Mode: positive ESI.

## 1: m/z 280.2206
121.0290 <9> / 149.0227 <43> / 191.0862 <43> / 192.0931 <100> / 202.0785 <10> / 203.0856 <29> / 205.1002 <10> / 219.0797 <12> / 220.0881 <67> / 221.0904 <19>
Best ion formula, uncertain: C15H31NNaO2+. This ion alone may not settle the call. Much of the strong signal is not assigned to this ion. RT = 9.9 min

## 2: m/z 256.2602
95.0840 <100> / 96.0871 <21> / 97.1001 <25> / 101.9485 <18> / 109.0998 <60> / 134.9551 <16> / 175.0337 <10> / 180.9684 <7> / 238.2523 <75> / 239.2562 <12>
Best ion formula, uncertain: C16H34NO+. This ion alone may not settle the call. RT = 8.9 min.
Peaks: 95.0840 C7H11+ | 97.1001 C7H13+ | 109.0998 C8H13+ | 238.2523 C16H32N+ (loss of H2O)

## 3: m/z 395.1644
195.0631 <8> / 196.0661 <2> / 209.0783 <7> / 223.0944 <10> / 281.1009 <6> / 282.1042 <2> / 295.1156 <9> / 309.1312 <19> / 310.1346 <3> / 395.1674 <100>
Likely formula C18H28O8 ([M+Na]+, ion C18H28NaO8+). RT = 8.9 min.
Candidates for C18H28O8 [M+Na]+, with the chance of each: CC1CCCC(=O)OC(C)CC(=O)OC(C)CC(=O)OC(C)CC(=O)O1 (in silico) (0.15) | other (0.85)

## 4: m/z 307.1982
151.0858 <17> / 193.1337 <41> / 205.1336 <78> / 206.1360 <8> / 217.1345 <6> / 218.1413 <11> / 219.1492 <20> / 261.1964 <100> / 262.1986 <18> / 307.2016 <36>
Ranked ion formulas (unconfirmed): C17H27N2O3+ 0.73. Top candidate: [M+H]+ of C17H26N2O3. Under C17H27N2O3+: assigned ions: 261.1964 C16H25N2O+, 219.1492 C13H19N2O+, 217.1345 C13H17N2O+, 205.1336 C12H17N2O+, 193.1337 C11H17N2O+, 151.0858 C8H11N2O+. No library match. RT = 8.4 min

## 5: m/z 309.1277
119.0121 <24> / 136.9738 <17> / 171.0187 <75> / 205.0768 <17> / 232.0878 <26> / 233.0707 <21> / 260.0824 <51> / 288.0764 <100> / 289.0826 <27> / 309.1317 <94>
Likely calcium adduct ion: CaC11H27NO4S+. RT = 8.2 min

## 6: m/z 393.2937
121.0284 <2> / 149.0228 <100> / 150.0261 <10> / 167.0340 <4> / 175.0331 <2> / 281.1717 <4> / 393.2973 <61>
Likely formula C22H42O4 ([M+Na]+, ion C22H42NaO4+). RT = 14.4 min

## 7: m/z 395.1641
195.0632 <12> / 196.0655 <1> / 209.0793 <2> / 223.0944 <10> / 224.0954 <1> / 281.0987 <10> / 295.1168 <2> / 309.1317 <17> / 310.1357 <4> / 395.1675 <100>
Likely formula C18H28O8 ([M+Na]+, ion C18H28NaO8+). RT = 8.9 min.
Candidates for C18H28O8 [M+Na]+, with the chance of each: CC1CCCC(=O)OC(C)CC(=O)OC(C)CC(=O)OC(C)CC(=O)O1 (in silico) (0.15) | other (0.85)

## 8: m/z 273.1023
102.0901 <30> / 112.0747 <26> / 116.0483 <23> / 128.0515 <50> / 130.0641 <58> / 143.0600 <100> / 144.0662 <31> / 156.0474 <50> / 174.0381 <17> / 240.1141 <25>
Ranked ion formulas (unconfirmed): C15H17N2OS+ 0.42. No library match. RT = 7.5 min

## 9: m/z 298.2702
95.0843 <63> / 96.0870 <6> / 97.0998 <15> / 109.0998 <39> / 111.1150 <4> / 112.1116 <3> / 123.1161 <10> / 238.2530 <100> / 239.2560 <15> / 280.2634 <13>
Likely formula C18H35NO2 ([M+H]+, ion C18H36NO2+). RT = 10.8 min.
Candidates for C18H35NO2 [M+H]+, with the chance of each: CC(=O)NCCCCCCCC=CCCCCCCCO (in silico) (0.12) | C=CCCCCCCCCCCCC(O)C(C)NC(C)=O (in silico) (0.03) | other (0.85)
Peaks: 95.0843 C7H11+ | 97.0998 C7H13+ | 109.0998 C8H13+ | 111.1150 C8H15+ | 123.1161 C9H15+ | 238.2530 C16H32N+ (loss of C2H4O2) | 280.2634 C18H34NO+ (loss of H2O)

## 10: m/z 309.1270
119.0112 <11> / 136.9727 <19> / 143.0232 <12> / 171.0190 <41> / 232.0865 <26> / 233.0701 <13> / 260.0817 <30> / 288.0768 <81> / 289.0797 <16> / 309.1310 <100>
Likely calcium adduct ion: CaC11H27NO4S+. RT = 8.2 min

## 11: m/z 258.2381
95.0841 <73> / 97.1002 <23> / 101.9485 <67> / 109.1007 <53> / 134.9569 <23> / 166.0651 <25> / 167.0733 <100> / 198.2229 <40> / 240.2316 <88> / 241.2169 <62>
Best ion formula, uncertain: C15H32NO2+. This scan alone may not settle the call. Much of the strong signal is not assigned to this ion. RT = 9.9 min

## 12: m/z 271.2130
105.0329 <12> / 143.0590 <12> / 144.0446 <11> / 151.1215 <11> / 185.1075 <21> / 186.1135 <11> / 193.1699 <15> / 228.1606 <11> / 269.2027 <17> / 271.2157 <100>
Ranked ion formulas (unconfirmed): C18H27N2+ 0.17. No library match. RT = 7.3 min

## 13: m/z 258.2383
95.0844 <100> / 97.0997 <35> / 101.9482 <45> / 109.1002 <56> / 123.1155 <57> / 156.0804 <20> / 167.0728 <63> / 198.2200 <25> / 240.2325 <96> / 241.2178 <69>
Best ion formula, uncertain: C15H32NO2+. This scan alone may not settle the call. RT = 9.9 min

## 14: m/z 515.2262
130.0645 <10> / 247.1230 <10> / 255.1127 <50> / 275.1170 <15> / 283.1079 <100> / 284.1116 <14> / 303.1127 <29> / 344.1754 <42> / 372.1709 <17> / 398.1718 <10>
Likely formula C29H30N4O5 ([M+H]+, ion C29H31N4O5+). RT = 8.2 min.
Peaks: 130.0645 C9H8N+ | 247.1230 C17H15N2+ | 275.1170 C18H15N2O+ | 344.1754 C22H22N3O+

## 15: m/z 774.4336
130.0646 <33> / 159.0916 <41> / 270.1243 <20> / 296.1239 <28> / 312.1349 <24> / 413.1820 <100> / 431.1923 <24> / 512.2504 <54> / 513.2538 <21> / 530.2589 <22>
Likely formula C38H59N7O10 ([M+H]+, ion C38H60N7O10+). RT = 7.4 min.
Peaks: 130.0646 C9H8N+ | 159.0916 C10H11N2+

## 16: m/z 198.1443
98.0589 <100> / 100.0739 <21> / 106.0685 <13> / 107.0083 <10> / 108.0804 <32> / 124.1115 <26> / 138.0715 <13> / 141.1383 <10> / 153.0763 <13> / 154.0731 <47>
Formula: undetermined. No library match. RT = 7.3 min

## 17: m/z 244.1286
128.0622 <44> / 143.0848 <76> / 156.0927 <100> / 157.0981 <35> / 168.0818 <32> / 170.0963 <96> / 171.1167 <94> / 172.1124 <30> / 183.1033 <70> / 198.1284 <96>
Likely formula C15H17NO2 ([M+H]+, ion C15H18NO2+). RT = 8.4 min.
Peaks: 143.0848 C11H11+ | 168.0818 C12H10N+ (loss of C3H8O2) | 170.0963 C12H12N+ (loss of C3H6O2) | 171.1167 C13H15+ (loss of C2H3NO2) | 172.1124 C12H14N+ (loss of C3H4O2) | 198.1284 C14H16N+ (loss of CH2O2)

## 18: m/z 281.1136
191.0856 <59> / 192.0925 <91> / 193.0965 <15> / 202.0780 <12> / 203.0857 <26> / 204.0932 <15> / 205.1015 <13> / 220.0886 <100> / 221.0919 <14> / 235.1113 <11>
Likely xenofuranone, COC1=C(c2ccccc2)C(Cc2ccccc2)OC1=O (C18H16O3, [M+H]+). This scan alone may not settle the call. RT = 9.6 min.
Candidates for C18H16O3 [M+H]+, with the chance of each: xenofuranone, COC1=C(c2ccccc2)C(Cc2ccccc2)OC1=O (0.73) | 2-methoxy-5,5-diphenylpenta-2,4-dienoic acid, COC(=CC=C(c1ccccc1)c1ccccc1)C(=O)O (0.03) | other (0.24)
Peaks: 191.0856 C15H11+ (loss of C3H6O3) | 203.0857 C16H11+ (loss of C2H6O3) | 205.1015 C16H13+ (loss of C2H4O3) | 235.1113 C17H15O+ (loss of CH2O2)

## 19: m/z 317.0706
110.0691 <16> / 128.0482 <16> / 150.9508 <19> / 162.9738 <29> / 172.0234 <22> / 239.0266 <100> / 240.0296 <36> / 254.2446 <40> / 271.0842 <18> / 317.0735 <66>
Best ion formula, uncertain: C19H13N2OS+. This ion alone may not settle the call. RT = 8.5 min

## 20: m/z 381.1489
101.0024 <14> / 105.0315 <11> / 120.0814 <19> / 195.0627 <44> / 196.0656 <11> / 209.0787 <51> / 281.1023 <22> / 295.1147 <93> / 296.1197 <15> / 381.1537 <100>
Formula: undetermined. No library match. RT = 8.1 min

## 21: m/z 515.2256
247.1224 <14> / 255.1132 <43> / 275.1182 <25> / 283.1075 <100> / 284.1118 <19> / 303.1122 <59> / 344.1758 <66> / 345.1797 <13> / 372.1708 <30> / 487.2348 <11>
Likely formula C29H30N4O5 ([M+H]+, ion C29H31N4O5+). RT = 8.4 min.
Peaks: 247.1224 C17H15N2+ | 275.1182 C18H15N2O+ | 344.1758 C22H22N3O+ | 487.2348 C28H31N4O4+ (loss of CO)

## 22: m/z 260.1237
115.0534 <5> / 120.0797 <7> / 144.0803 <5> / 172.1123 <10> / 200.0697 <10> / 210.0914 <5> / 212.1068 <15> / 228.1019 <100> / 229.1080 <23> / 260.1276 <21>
Ranked ion formulas (unconfirmed): C15H18NO3+ 0.37. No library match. RT = 8.2 min

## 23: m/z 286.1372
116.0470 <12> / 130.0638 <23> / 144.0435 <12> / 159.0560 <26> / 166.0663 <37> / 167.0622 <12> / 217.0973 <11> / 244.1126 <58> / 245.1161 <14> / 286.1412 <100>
Composition C15H21NNaO3+; not identified further. This ion alone may not settle the call. RT = 7.8 min

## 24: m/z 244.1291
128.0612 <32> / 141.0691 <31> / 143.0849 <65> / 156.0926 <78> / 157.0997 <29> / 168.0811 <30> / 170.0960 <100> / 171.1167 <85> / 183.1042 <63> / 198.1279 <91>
Likely formula C15H17NO2 ([M+H]+, ion C15H18NO2+). RT = 8.5 min.
Peaks: 141.0691 C11H9+ | 143.0849 C11H11+ | 157.0997 C12H13+ (loss of C3H5NO2) | 168.0811 C12H10N+ (loss of C3H8O2) | 170.0960 C12H12N+ (loss of C3H6O2) | 171.1167 C13H15+ (loss of C2H3NO2) | 198.1279 C14H16N+ (loss of CH2O2)

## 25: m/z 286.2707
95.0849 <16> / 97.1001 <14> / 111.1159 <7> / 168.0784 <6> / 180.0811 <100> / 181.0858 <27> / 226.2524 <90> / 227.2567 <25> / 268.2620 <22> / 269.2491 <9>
Best ion formula, uncertain: C17H36NO2+. This ion alone may not settle the call. Much of the strong signal is not assigned to this ion. RT = 11.2 min

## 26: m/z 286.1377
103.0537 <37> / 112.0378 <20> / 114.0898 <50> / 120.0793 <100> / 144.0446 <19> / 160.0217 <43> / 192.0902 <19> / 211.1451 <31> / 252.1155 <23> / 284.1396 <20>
Ranked ion formulas (unconfirmed): C12H20N3O5+ 0.22. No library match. RT = 7.5 min

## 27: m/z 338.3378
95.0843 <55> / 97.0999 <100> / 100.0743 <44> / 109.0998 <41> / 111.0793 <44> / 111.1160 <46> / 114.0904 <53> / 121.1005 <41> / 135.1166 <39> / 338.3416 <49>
Tentatively the lipid FA 22:1 amide (C22H43NO, [M+H]+). RT = 14.5 min.
Peaks: 95.0843 C7H11+ | 97.0999 C7H13+ | 100.0743 C5H10NO+ | 109.0998 C8H13+ | 111.0793 C7H11O+ | 111.1160 C8H15+ | 114.0904 C6H12NO+ | 121.1005 C9H13+ | 135.1166 C10H15+ | 338.3416 C22H44NO+ (precursor)

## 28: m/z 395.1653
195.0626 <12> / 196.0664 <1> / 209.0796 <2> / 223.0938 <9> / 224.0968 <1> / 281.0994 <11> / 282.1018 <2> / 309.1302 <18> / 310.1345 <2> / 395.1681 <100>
Likely formula C18H28O8 ([M+Na]+, ion C18H28NaO8+). RT = 8.9 min.
Candidates for C18H28O8 [M+Na]+, with the chance of each: CC1CCCC(=O)OC(C)CC(=O)OC(C)CC(=O)OC(C)CC(=O)O1 (in silico) (0.15) | other (0.85)

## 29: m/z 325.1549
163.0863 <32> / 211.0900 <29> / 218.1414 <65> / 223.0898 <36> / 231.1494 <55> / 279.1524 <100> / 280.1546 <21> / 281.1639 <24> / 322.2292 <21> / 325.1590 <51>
Precursor loses CO2 to 281.1639, CH2O2 to 279.1524. Ranked ion formulas (unconfirmed): C16H25N2O3S+ 0.59. Top candidate: [M+H]+ of C16H24N2O3S. Under C16H25N2O3S+: main product ions: 281.1639 C15H25N2OS+, 279.1524 C15H23N2OS+, 223.0898 C11H15N2OS+, 211.0900 C10H15N2OS+, 163.0863 C9H11N2O+. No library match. RT = 7.6 min

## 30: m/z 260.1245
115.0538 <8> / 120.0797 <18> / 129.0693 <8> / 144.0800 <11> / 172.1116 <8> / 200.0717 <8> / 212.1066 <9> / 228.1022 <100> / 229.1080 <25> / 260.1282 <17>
Ranked ion formulas (unconfirmed): C15H18NO3+ 0.53. Top candidate: [M+H]+ of C15H17NO3. Under C15H18NO3+: assigned ions: 228.1022 C14H14NO2+, 212.1066 C14H14NO+, 200.0717 C12H10NO2+, 172.1116 C12H14N+, 144.0800 C10H10N+, 129.0693 C10H9+, 115.0538 C9H7+. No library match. RT = 8.1 min

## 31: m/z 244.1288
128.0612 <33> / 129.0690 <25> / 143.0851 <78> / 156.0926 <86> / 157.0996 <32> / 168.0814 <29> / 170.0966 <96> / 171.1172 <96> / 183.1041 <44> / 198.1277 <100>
Likely formula C15H17NO2 ([M+H]+, ion C15H18NO2+). RT = 8.4 min.
Peaks: 129.0690 C10H9+ | 143.0851 C11H11+ | 157.0996 C12H13+ (loss of C3H5NO2) | 168.0814 C12H10N+ (loss of C3H8O2) | 170.0966 C12H12N+ (loss of C3H6O2) | 171.1172 C13H15+ (loss of C2H3NO2) | 198.1277 C14H16N+ (loss of CH2O2)

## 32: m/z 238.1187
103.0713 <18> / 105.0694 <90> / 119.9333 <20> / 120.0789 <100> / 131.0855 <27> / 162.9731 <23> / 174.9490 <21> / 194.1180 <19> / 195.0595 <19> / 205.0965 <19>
Ranked ion formulas (unconfirmed): C9H21NO4P+ 0.11. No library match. RT = 8.0 min

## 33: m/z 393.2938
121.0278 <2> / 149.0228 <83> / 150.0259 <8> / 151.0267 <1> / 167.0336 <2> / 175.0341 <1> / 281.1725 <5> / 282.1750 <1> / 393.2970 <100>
Likely formula C22H42O4 ([M+Na]+, ion C22H42NaO4+). RT = 14.5 min

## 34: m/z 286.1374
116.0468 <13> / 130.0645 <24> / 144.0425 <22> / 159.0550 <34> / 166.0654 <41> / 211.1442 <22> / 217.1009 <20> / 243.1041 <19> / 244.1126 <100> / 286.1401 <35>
Composition C15H21NNaO3+; not identified further. This ion alone may not settle the call. RT = 7.7 min

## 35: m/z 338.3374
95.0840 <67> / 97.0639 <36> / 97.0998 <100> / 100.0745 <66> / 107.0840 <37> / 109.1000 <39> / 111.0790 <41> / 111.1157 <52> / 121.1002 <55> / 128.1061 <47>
Tentatively the lipid FA 22:1 amide (C22H43NO, [M+H]+). RT = 14.6 min.
Peaks: 95.0840 C7H11+ | 97.0639 C6H9O+ | 97.0998 C7H13+ | 100.0745 C5H10NO+ | 107.0840 C8H11+ | 109.1000 C8H13+ | 111.0790 C7H11O+ | 111.1157 C8H15+ | 121.1002 C9H13+ | 128.1061 C7H14NO+

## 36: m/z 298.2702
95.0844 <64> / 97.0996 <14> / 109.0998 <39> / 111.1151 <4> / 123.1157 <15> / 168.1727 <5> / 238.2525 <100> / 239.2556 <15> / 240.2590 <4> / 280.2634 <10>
Likely formula C18H35NO2 ([M+H]+, ion C18H36NO2+). RT = 10.8 min.
Candidates for C18H35NO2 [M+H]+, with the chance of each: CC(=O)NCCCCCCCC=CCCCCCCCO (in silico) (0.12) | C=CCCCCCCCCCCCC(O)C(C)NC(C)=O (in silico) (0.03) | other (0.85)
Peaks: 95.0844 C7H11+ | 97.0996 C7H13+ | 109.0998 C8H13+ | 123.1157 C9H15+ | 168.1727 C11H22N+ | 238.2525 C16H32N+ (loss of C2H4O2) | 280.2634 C18H34NO+ (loss of H2O)

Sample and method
Species: Photorhabdus or Xenorhabdus
Instrument: impact
Preparation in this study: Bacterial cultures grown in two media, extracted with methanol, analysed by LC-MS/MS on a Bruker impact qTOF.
Method: Bruker impact qTOF LC-MS/MS
Extract: methanol
Material: bacterial culture extract
Data set: PhotoXeno Thai screen
Tags: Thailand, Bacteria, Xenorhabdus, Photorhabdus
